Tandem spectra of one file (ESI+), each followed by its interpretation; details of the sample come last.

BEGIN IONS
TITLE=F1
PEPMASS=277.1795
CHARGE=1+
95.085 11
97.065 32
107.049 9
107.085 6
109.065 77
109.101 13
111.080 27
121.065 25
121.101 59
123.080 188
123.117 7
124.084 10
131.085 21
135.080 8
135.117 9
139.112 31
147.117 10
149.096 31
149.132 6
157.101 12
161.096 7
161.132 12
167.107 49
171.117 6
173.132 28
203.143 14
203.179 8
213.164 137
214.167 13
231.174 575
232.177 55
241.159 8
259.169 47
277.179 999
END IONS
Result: Tentatively 13-Keto-8(14)-Podocarpen-18-oic acid, CC1(C(=O)O)CCCC2(C)C3CCC(=O)C=C3CCC12 (C17H24O3, [M+H]+). Retention 414 s.
Annotated peaks: 97.065 = C6H9O+; 109.065 = C7H9O+; 111.080 = C7H11O+; 121.065 = C8H9O+; 121.101 = C9H13+; 123.080 = C8H11O+; 139.112 = C9H15O+; 149.096 = C10H13O+; 167.107 = C10H15O2+; 173.132 = C13H17+; 213.164 = C16H21+ (CH2O2 + H2O lost); 231.174 = C16H23O+ (CH2O2 lost); 259.169 = C17H23O2+ (H2O lost); 277.179 = precursor
Ranked candidates for C17H24O3 [M+H]+: 13-Keto-8(14)-Podocarpen-18-oic acid, CC1(C(=O)O)CCCC2(C)C3CCC(=O)C=C3CCC12 (60%); CC1(C(=O)O)CCC2C(CCC3=CC(=O)CCC32C)C1 (4%); CC(C)=C1CC(C)(C(=O)O)C23CCCC12CC(=O)CC3 (3%); other (33%)

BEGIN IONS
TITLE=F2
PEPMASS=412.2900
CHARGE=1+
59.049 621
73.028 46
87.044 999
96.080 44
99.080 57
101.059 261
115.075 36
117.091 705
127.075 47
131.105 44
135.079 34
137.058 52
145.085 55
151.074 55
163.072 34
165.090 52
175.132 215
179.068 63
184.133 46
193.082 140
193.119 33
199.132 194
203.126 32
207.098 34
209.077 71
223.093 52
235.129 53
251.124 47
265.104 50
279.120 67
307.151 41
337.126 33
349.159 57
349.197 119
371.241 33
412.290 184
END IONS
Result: Ion C19H42NO8+, likely [M+NH4]+ of C19H38O8; structure open. This scan alone may not settle the call. Retention 422 s.
Annotated peaks: 59.049 = C3H7O+; 73.028 = C3H5O2+; 87.044 = C4H7O2+; 99.080 = C6H11O+; 101.059 = C5H9O2+; 117.091 = C6H13O2+; 127.075 = C7H11O2+; 145.085 = C7H13O3+; 165.090 = C10H13O2+; 175.132 = C9H19O3+; 184.133 = C10H18NO2+; 199.132 = C11H19O3+; 412.290 = precursor

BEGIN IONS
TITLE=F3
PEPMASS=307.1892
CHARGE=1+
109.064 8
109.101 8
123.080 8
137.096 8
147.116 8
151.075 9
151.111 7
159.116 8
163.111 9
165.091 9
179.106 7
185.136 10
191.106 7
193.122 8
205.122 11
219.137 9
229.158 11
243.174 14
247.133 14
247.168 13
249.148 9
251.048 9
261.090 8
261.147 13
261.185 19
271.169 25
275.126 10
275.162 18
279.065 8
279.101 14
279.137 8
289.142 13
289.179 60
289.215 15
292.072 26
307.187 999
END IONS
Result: Precursor loses H2O to 289.179, CH4O to 275.162, 2 H2O to 271.169, CH2O2 to 261.185. By mass alone: 163.111 C11H15O+, 159.116 C12H15+, 151.111 C10H15O+, 147.116 C11H15+, 137.096 C9H13O+, 123.080 C8H11O+, 109.101 C8H13+, 109.064 C7H9O+. Retention 426 s.

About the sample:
Source given for the study: environmental samples
Mass spectrometer: LTQ Orbitrap Elite
Material: sea spray aerosol on filter
Data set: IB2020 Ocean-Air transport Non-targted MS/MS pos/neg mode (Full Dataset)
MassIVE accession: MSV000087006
